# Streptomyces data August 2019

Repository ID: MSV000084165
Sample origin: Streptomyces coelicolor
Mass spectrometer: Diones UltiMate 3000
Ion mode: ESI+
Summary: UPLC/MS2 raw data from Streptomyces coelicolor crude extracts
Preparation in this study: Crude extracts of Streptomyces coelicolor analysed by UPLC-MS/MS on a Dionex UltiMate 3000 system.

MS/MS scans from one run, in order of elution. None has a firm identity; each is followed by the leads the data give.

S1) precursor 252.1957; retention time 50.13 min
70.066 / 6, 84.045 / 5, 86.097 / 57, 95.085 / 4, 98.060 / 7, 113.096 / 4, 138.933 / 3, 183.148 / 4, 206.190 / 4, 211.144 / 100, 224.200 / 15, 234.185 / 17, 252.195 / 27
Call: Tentative composition C15H26NO2+.

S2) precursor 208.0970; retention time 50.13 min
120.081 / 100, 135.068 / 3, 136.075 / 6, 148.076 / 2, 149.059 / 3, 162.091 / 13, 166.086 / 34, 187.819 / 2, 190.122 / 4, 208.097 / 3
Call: Tentatively N-acetylphenylalanine, CC(=O)NC(Cc1ccccc1)C(=O)O (C11H13NO3, [M+H]+). Likely class: Carboxylic acids and derivatives.
Ranked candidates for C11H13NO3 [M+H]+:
  N-acetylphenylalanine, CC(=O)NC(Cc1ccccc1)C(=O)O (0.61)
  other (0.39)
Peaks:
  120.081 = C8H10N+
  136.075 = C8H10NO+
  162.091 = C10H12NO+
  166.086 = C9H12NO2+
  208.097 = precursor

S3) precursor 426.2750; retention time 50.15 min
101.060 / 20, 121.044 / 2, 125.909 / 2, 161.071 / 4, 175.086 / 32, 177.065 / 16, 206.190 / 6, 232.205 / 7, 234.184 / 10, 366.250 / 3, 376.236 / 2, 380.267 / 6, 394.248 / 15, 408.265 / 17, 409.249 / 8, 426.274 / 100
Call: Ion C25H36N3O3+, likely [M+H]+ of C25H35N3O3; structure open. A better scan would help confirm this.
Peaks:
  101.060 = C5H9O2+
  161.071 = C9H9N2O+
  175.086 = C10H11N2O+
  177.065 = C9H9N2O2+
  206.190 = C14H24N+
  232.205 = C16H26N+
  234.184 = C15H24NO+
  366.250 = C23H32N3O+
  376.236 = C24H30N3O+
  380.267 = C24H34N3O+
  394.248 = C24H32N3O2+
  408.265 = C25H34N3O2+
  409.249 = C25H33N2O3+
  426.274 = precursor

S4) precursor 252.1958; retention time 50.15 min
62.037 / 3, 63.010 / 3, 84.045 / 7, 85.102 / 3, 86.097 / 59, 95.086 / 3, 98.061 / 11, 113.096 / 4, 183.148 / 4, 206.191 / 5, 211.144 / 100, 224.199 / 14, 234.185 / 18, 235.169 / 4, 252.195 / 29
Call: Tentative composition C15H26NO2+.
Peaks:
  84.045 = C4H6NO+
  86.097 = C5H12N+
  98.061 = C5H8NO+
  206.191 = C14H24N+
  224.199 = C14H26NO+
  234.185 = C15H24NO+
  252.195 = precursor

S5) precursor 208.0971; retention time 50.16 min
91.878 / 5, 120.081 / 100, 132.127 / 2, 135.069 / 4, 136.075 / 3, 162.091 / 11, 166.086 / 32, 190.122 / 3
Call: Tentatively N-acetylphenylalanine, CC(=O)NC(Cc1ccccc1)C(=O)O (C11H13NO3, [M+H]+). Likely class: Carboxylic acids and derivatives.
Ranked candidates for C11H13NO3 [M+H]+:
  N-acetylphenylalanine, CC(=O)NC(Cc1ccccc1)C(=O)O (0.61)
  other (0.39)
Peaks:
  120.081 = C8H10N+
  162.091 = C10H12NO+
  166.086 = C9H12NO2+

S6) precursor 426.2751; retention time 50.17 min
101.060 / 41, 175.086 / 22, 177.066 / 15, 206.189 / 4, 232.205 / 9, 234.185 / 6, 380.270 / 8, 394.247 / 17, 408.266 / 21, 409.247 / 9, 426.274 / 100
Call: Ion C25H36N3O3+, likely [M+H]+ of C25H35N3O3; structure open.
Peaks:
  101.060 = C5H9O2+
  175.086 = C10H11N2O+
  177.066 = C9H9N2O2+
  206.189 = C14H24N+
  232.205 = C16H26N+
  234.185 = C15H24NO+
  380.270 = C24H34N3O+
  394.247 = C24H32N3O2+
  408.266 = C25H34N3O2+
  409.247 = C25H33N2O3+
  426.274 = precursor

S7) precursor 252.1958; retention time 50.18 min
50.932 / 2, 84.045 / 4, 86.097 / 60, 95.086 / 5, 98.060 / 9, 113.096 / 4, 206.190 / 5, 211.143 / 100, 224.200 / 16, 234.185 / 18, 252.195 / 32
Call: Tentative composition C15H26NO2+.

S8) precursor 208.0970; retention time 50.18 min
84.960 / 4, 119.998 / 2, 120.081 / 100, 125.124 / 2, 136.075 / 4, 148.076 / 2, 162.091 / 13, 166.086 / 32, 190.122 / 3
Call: Tentatively N-acetylphenylalanine, CC(=O)NC(Cc1ccccc1)C(=O)O (C11H13NO3, [M+H]+). Likely class: Carboxylic acids and derivatives.
Ranked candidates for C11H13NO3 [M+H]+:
  N-acetylphenylalanine, CC(=O)NC(Cc1ccccc1)C(=O)O (0.61)
  other (0.39)
Peaks:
  120.081 = C8H10N+
  162.091 = C10H12NO+
  166.086 = C9H12NO2+

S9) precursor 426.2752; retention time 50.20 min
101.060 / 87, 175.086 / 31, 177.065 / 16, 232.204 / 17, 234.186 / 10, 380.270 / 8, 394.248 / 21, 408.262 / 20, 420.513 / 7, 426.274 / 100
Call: Ion C25H36N3O3+, likely [M+H]+ of C25H35N3O3; structure open.
Peaks:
  101.060 = C5H9O2+
  175.086 = C10H11N2O+
  177.065 = C9H9N2O2+
  232.204 = C16H26N+
  234.186 = C15H24NO+
  380.270 = C24H34N3O+
  394.248 = C24H32N3O2+
  408.262 = C25H34N3O2+
  426.274 = precursor

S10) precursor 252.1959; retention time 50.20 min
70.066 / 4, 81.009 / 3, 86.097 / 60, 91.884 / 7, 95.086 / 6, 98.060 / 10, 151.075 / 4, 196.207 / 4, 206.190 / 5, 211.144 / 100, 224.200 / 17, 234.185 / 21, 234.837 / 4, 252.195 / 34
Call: Tentative composition C15H26NO2+.
Peaks:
  86.097 = C5H12N+
  95.086 = C7H11+
  98.060 = C5H8NO+
  196.207 = C13H26N+
  206.190 = C14H24N+
  224.200 = C14H26NO+
  234.185 = C15H24NO+
  252.195 = precursor

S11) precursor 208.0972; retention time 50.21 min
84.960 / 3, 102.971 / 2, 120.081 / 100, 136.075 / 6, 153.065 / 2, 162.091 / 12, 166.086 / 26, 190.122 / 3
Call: Tentatively N-acetylphenylalanine, CC(=O)NC(Cc1ccccc1)C(=O)O (C11H13NO3, [M+H]+). Likely class: Carboxylic acids and derivatives.
Ranked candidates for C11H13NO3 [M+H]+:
  N-acetylphenylalanine, CC(=O)NC(Cc1ccccc1)C(=O)O (0.61)
  other (0.39)
Peaks:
  120.081 = C8H10N+
  136.075 = C8H10NO+
  162.091 = C10H12NO+
  166.086 = C9H12NO2+

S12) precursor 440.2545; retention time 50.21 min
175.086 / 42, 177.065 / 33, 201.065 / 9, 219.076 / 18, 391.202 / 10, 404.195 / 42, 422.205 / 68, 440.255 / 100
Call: Tentative composition C25H34N3O4+. A better scan would help confirm this.
Peaks:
  175.086 = C10H11N2O+
  177.065 = C9H9N2O2+
  201.065 = C11H9N2O2+
  219.076 = C11H11N2O3+
  391.202 = C24H27N2O3+
  440.255 = precursor

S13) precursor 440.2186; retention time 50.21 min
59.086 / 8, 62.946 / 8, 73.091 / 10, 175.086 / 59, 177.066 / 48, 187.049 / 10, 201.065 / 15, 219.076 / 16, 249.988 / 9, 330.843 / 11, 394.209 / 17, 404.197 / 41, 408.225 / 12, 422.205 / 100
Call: Mass differences fit H2O to 422.205, 2 H2O to 404.197. Candidate ion formulas, none certain: C24H30N3O5+, score 0.87; C20H36NNaO6P+, score 0.11. Top candidate: [M+H]+ of C24H29N3O5. Assuming C24H30N3O5+: fragment formulas: 422.205 C24H28N3O4+, 404.197 C24H26N3O3+, 394.209 C23H28N3O3+, 219.076 C11H11N2O3+, 201.065 C11H9N2O2+, 187.049 C10H7N2O2+, 177.066 C9H9N2O2+, 175.086 C10H11N2O+, 59.086 C4H11+. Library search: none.

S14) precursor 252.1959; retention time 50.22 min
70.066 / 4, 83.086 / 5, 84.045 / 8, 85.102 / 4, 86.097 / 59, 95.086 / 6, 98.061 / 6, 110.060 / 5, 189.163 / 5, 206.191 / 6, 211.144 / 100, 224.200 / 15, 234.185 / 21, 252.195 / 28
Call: Tentative composition C15H26NO2+.

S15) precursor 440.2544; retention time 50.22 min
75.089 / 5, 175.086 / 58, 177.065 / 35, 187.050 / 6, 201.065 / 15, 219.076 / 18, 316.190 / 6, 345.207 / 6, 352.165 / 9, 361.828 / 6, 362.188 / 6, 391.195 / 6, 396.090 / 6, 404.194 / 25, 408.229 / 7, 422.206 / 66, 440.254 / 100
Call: Tentative composition C25H34N3O4+. A better scan would help confirm this.
Peaks:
  175.086 = C10H11N2O+
  177.065 = C9H9N2O2+
  187.050 = C10H7N2O2+
  201.065 = C11H9N2O2+
  219.076 = C11H11N2O3+
  316.190 = C19H26NO3+
  345.207 = C21H29O4+
  352.165 = C20H22N3O3+
  362.188 = C22H24N3O2+
  408.229 = C24H30N3O3+
  440.254 = precursor

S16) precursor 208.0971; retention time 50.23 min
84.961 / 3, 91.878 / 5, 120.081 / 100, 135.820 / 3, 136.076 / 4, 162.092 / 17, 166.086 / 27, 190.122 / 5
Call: Tentatively N-acetylphenylalanine, CC(=O)NC(Cc1ccccc1)C(=O)O (C11H13NO3, [M+H]+). Likely class: Carboxylic acids and derivatives.
Ranked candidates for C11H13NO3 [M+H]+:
  N-acetylphenylalanine, CC(=O)NC(Cc1ccccc1)C(=O)O (0.61)
  other (0.39)
Peaks:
  120.081 = C8H10N+
  162.092 = C10H12NO+
  166.086 = C9H12NO2+

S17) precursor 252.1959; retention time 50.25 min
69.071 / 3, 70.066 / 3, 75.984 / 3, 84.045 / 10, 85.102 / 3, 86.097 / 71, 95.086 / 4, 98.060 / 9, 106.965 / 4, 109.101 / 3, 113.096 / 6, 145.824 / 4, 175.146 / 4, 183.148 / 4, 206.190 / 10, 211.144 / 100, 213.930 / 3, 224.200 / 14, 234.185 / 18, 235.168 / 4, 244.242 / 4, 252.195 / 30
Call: The ion is C15H26NO2+.
Peaks:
  84.045 = C4H6NO+
  86.097 = C5H12N+
  98.060 = C5H8NO+
  113.096 = C7H13O+
  206.190 = C14H24N+
  224.200 = C14H26NO+
  234.185 = C15H24NO+
  252.195 = precursor

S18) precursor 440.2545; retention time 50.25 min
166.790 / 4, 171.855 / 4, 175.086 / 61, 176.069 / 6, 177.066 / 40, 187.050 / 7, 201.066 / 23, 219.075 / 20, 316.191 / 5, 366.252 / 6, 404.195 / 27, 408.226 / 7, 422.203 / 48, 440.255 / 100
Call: Tentative composition C25H34N3O4+. A better scan would help confirm this.
Peaks:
  175.086 = C10H11N2O+
  176.069 = C10H10NO2+
  177.066 = C9H9N2O2+
  187.050 = C10H7N2O2+
  201.066 = C11H9N2O2+
  219.075 = C11H11N2O3+
  316.191 = C19H26NO3+
  366.252 = C23H32N3O+
  408.226 = C24H30N3O3+
  440.255 = precursor

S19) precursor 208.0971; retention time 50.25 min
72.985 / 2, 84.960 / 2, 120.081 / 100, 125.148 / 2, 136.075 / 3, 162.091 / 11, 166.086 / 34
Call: Tentatively N-acetylphenylalanine, CC(=O)NC(Cc1ccccc1)C(=O)O (C11H13NO3, [M+H]+). Likely class: Carboxylic acids and derivatives.
Ranked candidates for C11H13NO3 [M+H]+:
  N-acetylphenylalanine, CC(=O)NC(Cc1ccccc1)C(=O)O (0.61)
  other (0.39)
Peaks:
  120.081 = C8H10N+
  162.091 = C10H12NO+
  166.086 = C9H12NO2+

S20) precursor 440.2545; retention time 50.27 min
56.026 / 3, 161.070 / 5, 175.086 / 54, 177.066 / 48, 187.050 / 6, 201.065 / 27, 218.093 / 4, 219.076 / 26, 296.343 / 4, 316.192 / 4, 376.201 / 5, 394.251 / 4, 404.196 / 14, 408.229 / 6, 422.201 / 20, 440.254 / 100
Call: Tentative composition C25H34N3O4+. A better scan would help confirm this.
Peaks:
  161.070 = C9H9N2O+
  175.086 = C10H11N2O+
  177.066 = C9H9N2O2+
  187.050 = C10H7N2O2+
  201.065 = C11H9N2O2+
  219.076 = C11H11N2O3+
  316.192 = C19H26NO3+
  376.201 = C23H26N3O2+
  394.251 = C24H32N3O2+
  408.229 = C24H30N3O3+
  440.254 = precursor

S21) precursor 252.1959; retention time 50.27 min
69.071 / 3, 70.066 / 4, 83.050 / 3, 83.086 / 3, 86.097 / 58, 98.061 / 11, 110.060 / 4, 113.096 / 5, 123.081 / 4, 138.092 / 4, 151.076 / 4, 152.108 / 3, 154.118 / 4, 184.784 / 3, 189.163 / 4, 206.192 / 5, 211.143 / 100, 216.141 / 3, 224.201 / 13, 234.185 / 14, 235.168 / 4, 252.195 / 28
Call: The ion is C15H26NO2+.

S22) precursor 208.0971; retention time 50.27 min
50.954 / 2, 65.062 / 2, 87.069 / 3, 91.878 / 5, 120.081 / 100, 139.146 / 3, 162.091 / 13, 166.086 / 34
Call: Tentatively N-acetylphenylalanine, CC(=O)NC(Cc1ccccc1)C(=O)O (C11H13NO3, [M+H]+). Likely class: Carboxylic acids and derivatives.
Ranked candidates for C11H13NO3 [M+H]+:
  N-acetylphenylalanine, CC(=O)NC(Cc1ccccc1)C(=O)O (0.61)
  other (0.39)
Peaks:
  120.081 = C8H10N+
  162.091 = C10H12NO+
  166.086 = C9H12NO2+
